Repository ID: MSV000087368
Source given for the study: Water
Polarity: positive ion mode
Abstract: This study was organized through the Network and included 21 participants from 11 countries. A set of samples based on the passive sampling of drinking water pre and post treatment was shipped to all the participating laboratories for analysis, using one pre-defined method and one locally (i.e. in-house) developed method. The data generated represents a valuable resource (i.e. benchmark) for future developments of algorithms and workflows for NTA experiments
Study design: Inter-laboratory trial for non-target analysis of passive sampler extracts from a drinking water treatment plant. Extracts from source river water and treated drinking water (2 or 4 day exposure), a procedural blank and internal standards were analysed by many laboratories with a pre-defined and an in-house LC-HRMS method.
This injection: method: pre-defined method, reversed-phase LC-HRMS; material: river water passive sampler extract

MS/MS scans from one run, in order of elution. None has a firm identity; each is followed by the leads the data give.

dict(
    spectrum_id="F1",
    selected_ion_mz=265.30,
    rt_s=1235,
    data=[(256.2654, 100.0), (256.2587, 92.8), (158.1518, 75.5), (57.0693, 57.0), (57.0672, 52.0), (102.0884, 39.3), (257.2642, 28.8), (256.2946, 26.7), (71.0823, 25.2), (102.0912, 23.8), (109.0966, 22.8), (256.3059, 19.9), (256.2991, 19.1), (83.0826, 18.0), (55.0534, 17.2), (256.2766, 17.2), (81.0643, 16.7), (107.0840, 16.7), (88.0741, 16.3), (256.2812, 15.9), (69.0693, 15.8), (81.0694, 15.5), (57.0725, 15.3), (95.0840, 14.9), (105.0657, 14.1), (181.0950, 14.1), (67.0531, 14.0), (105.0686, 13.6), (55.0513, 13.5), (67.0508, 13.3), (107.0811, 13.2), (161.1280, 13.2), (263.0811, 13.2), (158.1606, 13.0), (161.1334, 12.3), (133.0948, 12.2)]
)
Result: Formula: undetermined. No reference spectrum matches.

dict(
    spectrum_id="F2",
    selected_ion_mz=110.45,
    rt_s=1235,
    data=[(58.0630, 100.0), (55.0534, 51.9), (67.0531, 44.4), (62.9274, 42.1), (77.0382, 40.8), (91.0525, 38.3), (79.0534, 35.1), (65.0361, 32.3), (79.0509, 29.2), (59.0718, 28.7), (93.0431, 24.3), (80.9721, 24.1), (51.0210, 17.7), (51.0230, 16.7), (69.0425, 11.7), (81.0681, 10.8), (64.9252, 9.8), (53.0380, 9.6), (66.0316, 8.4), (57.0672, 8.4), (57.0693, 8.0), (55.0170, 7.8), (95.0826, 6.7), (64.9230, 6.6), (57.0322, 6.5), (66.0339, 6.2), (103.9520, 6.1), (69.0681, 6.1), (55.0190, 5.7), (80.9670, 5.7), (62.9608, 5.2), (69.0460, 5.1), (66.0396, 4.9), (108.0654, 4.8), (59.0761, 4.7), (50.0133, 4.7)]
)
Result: Formula: undetermined. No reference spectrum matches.

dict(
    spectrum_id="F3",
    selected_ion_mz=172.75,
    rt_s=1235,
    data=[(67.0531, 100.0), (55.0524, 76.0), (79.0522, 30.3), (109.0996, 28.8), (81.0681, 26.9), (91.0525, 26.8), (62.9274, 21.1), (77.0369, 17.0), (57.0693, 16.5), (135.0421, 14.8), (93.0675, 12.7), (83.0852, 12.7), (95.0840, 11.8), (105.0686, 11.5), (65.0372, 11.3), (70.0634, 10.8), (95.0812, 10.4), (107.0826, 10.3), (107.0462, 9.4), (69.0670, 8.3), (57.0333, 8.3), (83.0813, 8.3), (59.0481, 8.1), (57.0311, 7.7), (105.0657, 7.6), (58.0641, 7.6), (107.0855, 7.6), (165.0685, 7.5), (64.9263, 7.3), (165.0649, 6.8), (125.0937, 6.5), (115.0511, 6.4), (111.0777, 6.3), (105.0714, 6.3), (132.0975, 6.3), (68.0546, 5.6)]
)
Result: Formula: undetermined. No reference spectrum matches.

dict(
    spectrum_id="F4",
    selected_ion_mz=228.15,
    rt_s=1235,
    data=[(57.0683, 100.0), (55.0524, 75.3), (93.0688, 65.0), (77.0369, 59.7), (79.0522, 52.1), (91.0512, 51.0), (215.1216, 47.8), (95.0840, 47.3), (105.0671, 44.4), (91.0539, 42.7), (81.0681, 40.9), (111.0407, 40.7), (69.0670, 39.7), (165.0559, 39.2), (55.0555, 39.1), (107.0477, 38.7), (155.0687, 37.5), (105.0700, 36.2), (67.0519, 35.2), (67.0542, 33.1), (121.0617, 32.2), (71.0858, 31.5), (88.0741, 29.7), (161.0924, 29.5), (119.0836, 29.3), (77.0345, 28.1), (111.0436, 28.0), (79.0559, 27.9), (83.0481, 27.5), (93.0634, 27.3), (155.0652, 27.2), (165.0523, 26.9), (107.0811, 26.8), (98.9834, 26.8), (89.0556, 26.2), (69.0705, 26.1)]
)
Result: By mass alone: 105.0700 C8H9+, 91.0539 C7H7+, 71.0858 C5H11+, 67.0542 C5H7+. Often a marker: 91.0539 (benzyl or tropylium); isomers are possible. Formula: undetermined. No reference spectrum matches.

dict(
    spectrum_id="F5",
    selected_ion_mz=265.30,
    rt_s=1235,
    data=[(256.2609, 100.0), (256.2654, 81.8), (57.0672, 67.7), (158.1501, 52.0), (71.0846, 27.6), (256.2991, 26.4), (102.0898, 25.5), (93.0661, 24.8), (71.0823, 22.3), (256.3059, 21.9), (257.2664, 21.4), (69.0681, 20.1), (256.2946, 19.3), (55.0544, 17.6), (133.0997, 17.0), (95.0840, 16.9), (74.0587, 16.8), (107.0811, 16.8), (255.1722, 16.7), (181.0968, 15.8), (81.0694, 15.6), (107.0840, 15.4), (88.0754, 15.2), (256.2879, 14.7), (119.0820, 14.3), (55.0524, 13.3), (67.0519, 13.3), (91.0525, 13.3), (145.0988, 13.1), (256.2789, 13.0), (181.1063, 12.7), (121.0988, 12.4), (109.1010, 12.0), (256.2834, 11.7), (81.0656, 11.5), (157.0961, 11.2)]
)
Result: By mass alone: 55.0544 C4H7+. Formula: undetermined. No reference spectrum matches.

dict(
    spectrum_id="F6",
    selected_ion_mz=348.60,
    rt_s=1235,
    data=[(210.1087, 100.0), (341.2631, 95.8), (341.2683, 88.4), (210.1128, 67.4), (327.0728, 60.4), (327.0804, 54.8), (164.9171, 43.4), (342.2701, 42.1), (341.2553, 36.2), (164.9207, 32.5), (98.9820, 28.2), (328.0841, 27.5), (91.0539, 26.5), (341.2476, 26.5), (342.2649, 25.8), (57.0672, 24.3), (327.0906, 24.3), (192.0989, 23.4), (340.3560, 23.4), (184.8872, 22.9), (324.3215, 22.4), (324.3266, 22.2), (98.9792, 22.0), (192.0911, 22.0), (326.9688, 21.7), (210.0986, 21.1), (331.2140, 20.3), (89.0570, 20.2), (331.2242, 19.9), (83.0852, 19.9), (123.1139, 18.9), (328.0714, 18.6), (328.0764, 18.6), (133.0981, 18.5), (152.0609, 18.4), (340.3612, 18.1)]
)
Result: By mass alone: 91.0539 C7H7+, 83.0852 C6H11+. Often a marker: 91.0539 (benzyl or tropylium); isomers are possible. Formula: undetermined. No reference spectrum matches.

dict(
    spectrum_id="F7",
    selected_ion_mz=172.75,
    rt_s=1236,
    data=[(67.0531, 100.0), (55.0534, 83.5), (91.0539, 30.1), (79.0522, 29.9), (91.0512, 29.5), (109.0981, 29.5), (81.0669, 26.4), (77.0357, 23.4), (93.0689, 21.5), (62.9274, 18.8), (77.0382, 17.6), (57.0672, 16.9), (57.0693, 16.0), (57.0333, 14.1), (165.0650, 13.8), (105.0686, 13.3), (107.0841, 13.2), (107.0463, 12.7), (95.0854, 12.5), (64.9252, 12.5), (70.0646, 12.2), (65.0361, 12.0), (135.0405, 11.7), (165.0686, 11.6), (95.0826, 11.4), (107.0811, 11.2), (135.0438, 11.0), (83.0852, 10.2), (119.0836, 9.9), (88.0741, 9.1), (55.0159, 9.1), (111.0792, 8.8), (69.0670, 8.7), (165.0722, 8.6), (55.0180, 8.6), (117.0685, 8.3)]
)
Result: Formula: undetermined. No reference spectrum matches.

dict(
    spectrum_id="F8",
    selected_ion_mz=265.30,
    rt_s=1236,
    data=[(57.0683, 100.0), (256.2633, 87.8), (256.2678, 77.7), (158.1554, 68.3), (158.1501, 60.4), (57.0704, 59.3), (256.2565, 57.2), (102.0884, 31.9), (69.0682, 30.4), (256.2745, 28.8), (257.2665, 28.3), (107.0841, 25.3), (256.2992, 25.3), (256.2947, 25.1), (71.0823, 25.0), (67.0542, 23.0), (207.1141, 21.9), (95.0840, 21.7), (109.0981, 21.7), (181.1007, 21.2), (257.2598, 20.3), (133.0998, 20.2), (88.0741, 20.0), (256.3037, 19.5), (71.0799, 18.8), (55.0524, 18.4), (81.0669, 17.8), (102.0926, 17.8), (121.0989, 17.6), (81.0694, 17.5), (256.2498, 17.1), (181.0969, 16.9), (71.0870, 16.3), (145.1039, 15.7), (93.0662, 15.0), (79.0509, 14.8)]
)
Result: By mass alone: 57.0704 C4H9+. Formula: undetermined. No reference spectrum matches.

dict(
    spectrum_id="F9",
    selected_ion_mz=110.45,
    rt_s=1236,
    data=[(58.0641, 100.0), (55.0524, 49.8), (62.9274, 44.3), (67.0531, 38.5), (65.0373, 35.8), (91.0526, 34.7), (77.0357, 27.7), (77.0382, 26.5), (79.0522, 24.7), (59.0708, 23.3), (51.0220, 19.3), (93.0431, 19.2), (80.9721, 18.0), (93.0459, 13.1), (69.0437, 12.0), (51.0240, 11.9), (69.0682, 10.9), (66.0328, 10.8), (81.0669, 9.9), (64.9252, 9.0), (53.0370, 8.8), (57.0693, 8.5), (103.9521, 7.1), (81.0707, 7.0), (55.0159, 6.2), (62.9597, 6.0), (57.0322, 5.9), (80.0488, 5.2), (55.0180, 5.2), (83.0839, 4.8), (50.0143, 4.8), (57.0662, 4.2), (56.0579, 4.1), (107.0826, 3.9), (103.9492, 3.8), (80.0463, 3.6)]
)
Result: Formula: undetermined. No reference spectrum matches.

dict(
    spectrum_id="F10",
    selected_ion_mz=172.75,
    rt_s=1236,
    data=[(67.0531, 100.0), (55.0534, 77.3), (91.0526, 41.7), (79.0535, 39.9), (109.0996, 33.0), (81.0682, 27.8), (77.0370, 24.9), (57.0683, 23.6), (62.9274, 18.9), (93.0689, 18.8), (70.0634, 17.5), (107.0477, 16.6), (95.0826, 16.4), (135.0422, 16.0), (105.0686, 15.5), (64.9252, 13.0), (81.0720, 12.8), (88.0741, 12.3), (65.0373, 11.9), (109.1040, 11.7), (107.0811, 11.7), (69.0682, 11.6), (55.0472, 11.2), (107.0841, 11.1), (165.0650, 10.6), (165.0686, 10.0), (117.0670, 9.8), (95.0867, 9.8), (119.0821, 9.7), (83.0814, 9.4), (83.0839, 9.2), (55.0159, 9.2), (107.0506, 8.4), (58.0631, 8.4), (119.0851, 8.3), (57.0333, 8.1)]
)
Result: Formula: undetermined. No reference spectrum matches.

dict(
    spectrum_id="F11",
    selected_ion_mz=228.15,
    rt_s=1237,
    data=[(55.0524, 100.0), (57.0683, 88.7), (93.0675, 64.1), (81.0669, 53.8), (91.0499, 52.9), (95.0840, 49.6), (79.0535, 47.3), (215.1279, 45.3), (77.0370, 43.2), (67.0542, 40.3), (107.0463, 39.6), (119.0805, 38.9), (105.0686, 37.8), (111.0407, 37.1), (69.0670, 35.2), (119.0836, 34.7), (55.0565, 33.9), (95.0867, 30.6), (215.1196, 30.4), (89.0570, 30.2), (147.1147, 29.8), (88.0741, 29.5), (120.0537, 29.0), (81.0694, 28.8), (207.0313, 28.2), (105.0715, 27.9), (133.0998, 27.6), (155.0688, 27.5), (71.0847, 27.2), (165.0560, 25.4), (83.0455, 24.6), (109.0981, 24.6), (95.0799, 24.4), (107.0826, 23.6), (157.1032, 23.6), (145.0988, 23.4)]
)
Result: By mass alone: 67.0542 C5H7+. Formula: undetermined. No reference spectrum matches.

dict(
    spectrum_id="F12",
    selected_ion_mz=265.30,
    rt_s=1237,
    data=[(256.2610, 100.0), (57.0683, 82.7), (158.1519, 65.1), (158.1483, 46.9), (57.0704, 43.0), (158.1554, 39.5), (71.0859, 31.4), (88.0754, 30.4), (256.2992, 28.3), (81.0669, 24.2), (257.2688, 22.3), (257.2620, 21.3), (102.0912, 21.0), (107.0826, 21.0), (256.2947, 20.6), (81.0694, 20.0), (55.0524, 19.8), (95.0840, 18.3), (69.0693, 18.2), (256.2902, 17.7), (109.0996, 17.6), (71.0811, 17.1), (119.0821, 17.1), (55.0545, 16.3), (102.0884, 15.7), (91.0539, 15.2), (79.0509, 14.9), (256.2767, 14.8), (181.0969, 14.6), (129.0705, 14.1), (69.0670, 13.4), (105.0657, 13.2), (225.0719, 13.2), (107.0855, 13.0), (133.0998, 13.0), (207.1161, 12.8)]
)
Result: By mass alone: 57.0704 C4H9+, 55.0545 C4H7+. Formula: undetermined. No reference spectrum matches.

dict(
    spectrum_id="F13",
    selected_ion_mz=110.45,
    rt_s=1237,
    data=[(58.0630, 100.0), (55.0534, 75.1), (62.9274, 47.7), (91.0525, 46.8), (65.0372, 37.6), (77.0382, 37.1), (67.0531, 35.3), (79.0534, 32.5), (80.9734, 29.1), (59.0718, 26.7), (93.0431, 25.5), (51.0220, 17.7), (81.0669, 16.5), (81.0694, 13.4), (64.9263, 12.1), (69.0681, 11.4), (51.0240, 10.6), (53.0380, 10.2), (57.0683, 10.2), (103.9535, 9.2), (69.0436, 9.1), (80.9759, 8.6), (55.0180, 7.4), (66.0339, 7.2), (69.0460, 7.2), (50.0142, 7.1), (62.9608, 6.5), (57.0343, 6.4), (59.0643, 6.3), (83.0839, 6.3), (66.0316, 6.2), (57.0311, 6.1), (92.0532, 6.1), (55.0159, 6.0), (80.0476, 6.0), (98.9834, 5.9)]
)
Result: Formula: undetermined. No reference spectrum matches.

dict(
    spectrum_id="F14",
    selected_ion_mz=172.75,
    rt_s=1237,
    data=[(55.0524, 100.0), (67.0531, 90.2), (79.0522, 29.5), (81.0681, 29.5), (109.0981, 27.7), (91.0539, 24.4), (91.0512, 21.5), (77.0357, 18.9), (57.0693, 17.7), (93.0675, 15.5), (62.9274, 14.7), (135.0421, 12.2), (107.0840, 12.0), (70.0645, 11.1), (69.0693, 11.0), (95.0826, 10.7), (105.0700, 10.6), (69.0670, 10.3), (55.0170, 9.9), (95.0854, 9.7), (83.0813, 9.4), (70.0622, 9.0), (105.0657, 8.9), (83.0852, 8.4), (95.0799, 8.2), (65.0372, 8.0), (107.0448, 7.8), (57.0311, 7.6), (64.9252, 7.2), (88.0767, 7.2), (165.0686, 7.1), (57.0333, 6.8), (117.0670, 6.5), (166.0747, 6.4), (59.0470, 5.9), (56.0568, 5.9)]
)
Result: Formula: undetermined. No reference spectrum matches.

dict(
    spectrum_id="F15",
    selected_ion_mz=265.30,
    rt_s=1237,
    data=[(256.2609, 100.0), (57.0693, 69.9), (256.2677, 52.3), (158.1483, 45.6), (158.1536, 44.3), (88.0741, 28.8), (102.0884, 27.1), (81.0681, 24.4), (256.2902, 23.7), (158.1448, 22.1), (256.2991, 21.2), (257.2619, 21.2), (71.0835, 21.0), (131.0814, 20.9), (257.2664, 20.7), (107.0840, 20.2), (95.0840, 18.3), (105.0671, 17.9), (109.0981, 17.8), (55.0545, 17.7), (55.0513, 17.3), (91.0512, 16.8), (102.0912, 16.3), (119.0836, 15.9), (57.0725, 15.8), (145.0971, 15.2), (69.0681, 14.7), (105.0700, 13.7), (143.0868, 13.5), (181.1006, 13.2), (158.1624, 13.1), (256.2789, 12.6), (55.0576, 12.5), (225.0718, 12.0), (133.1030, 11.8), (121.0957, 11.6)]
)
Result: By mass alone: 55.0545 C4H7+. Formula: undetermined. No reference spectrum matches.

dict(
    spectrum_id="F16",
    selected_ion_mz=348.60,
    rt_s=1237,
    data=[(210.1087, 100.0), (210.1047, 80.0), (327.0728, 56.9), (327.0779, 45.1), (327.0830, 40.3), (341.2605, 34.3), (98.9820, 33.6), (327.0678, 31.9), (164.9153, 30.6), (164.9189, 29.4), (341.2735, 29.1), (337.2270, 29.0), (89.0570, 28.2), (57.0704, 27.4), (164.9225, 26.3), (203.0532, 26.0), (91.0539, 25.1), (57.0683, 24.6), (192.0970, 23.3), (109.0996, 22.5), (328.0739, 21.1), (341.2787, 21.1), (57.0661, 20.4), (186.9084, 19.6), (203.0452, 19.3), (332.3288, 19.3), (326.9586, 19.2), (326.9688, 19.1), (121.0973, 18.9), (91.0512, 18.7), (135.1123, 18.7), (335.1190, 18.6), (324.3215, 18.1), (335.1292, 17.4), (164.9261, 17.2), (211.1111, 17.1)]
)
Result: By mass alone: 121.0973 C4H13N2O2+, 91.0539 C7H7+, 57.0704 C4H9+. Often a marker: 91.0539 (benzyl or tropylium); isomers are possible. Formula: undetermined. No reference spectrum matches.
